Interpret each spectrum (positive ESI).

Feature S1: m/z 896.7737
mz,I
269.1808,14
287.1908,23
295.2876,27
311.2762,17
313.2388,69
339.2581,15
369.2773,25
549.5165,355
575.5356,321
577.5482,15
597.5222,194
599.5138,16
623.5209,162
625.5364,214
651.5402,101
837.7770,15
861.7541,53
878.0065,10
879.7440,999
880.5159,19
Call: The ion is C57H102NO6+. Eluted at 27.2 min.

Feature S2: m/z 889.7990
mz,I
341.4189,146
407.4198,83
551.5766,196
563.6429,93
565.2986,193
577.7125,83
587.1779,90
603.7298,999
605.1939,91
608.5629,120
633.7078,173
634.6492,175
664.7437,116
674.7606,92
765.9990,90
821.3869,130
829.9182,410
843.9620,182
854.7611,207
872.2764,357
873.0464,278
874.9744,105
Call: Tentative composition C55H105N2O6+. Another ion of the same compound would help confirm this. Eluted at 27.8 min.

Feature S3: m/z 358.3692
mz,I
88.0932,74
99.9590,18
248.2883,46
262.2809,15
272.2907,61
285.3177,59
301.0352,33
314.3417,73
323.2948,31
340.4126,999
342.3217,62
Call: Tentative composition C22H48NO2+. Eluted at 27.7 min.

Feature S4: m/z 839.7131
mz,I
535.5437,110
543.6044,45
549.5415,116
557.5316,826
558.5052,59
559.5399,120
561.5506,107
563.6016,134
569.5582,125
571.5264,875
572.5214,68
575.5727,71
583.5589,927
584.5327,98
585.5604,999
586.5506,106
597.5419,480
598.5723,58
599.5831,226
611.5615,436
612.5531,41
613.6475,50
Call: Tentative composition C52H96NaO6+. Another ion of the same compound would help confirm this. Eluted at 27.6 min.

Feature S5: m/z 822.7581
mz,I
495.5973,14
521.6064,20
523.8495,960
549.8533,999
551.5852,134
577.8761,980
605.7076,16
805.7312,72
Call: Tentative composition C51H100NO6+. Some main peaks are unassigned, so the spectrum may be mixed. Eluted at 27.8 min.

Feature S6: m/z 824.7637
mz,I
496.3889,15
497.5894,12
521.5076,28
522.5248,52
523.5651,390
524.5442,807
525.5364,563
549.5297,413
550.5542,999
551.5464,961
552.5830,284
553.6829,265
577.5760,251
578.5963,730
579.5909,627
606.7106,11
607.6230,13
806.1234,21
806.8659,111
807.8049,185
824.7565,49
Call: Tentative composition C51H100NO6+. The selected precursor is its M+2 isotope peak. Eluted at 27.8 min.

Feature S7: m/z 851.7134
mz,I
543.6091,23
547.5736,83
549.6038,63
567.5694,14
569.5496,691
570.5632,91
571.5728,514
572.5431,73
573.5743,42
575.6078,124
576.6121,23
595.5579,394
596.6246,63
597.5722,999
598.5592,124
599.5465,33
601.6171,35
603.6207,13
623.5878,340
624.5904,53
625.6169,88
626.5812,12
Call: The ion is C53H96NaO6+. A better scan would help confirm this. Eluted at 27.4 min.

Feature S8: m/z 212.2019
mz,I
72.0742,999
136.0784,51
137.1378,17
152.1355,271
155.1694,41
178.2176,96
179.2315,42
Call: Tentative composition C13H26NO+. Some main peaks are unassigned, so the spectrum may be mixed. Eluted at 27.4 min.

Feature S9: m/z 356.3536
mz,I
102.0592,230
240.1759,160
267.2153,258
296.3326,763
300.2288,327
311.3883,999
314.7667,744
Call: Tentative composition C22H46NO2+. Some main peaks are unassigned, so the spectrum may be mixed. Eluted at 27.7 min.

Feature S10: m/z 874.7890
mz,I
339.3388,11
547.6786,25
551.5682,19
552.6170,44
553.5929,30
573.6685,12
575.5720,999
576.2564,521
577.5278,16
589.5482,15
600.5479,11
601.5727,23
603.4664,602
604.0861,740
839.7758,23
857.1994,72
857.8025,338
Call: Tentative composition C55H104NO6+. Some main peaks are unassigned, so the spectrum may be mixed. Eluted at 27.7 min.

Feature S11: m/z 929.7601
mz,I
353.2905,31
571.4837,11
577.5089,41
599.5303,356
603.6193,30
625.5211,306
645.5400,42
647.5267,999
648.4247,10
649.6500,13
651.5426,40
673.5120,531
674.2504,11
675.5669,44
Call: Tentative composition C59H102NaO6+. Eluted at 27.7 min.

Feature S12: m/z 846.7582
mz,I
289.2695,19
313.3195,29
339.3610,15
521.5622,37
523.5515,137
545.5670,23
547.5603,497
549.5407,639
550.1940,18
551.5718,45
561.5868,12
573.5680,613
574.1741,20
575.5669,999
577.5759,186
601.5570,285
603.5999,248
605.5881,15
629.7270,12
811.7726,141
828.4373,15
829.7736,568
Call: Tentative composition C53H100NO6+. Eluted at 27.5 min.

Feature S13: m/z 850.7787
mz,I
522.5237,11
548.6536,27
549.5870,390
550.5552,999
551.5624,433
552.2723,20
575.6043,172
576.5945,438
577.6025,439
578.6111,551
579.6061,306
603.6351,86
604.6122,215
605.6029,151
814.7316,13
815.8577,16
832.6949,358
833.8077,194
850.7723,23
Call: Tentative composition C53H102NO6+. The selected precursor is its M+2 isotope peak. Eluted at 27.8 min.

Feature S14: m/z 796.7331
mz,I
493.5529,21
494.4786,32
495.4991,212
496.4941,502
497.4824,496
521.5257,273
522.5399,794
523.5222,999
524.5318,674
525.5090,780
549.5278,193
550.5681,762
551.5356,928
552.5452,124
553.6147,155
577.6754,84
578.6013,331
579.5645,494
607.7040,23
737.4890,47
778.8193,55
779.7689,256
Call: Tentative composition C49H96NO6+. The selected precursor is its M+2 isotope peak. Eluted at 27.3 min.

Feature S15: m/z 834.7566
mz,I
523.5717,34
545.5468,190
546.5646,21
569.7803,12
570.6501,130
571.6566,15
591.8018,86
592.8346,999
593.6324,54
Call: Tentative composition C52H100NO6+. A better scan would help confirm this. Some main peaks are unassigned, so the spectrum may be mixed. Eluted at 27.8 min.

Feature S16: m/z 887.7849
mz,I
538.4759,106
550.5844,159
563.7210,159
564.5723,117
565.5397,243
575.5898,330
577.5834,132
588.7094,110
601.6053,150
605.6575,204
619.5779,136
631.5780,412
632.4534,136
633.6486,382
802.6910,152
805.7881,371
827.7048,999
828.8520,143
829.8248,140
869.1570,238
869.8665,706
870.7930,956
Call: Tentative composition C55H103N2O6+. Another ion of the same compound would help confirm this. Eluted at 27.4 min.

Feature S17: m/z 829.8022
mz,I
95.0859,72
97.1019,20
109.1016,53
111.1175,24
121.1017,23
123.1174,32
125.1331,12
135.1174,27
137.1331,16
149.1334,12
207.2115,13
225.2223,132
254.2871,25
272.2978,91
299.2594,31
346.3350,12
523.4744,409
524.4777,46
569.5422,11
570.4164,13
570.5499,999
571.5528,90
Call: By mass alone: 109.1016 C8H13+, 95.0859 C7H11+. Eluted at 27.7 min.

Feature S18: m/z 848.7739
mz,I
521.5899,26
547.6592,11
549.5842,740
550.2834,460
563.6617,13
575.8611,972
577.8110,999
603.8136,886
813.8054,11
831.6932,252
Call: Tentative composition C53H102NO6+. A better scan would help confirm this. Some main peaks are unassigned, so the spectrum may be mixed. Eluted at 27.7 min.

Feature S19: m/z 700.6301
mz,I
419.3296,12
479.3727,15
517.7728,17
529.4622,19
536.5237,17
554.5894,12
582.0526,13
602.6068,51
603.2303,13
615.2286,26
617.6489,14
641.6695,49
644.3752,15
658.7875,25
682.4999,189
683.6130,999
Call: Tentative composition C42H86NO4S+. A better scan would help confirm this. Eluted at 27.2 min.

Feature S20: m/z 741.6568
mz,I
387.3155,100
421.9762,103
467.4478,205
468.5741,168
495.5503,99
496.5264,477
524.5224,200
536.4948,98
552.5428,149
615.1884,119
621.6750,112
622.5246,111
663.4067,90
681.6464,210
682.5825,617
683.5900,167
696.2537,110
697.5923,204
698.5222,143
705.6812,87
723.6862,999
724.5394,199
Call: Tentative composition C44H89N2O4S+. Another ion of the same compound would help confirm this. Eluted at 27.2 min.

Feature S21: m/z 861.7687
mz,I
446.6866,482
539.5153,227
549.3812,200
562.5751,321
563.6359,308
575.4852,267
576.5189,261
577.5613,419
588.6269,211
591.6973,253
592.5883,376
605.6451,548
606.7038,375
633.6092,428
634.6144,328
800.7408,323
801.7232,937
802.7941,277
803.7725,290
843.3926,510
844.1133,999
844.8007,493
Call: Tentative composition C53H101N2O6+. Another ion of the same compound would help confirm this. Eluted at 27.4 min.

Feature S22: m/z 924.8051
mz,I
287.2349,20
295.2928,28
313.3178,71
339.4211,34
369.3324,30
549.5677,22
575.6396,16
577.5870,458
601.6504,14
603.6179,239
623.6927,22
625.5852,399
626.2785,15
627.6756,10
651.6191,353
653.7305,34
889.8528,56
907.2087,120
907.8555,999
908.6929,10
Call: Tentative composition C59H106NO6+. Eluted at 27.7 min.

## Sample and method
Species: Homo sapiens
MS platform: LTQ Orbitrap Velos
Study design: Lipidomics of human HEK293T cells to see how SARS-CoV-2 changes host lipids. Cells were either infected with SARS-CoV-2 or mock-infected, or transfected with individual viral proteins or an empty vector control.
Treatment: viral protein NSP11 plasmid
Strain: HEK293T
Time: 48 h
Material: cells
Title: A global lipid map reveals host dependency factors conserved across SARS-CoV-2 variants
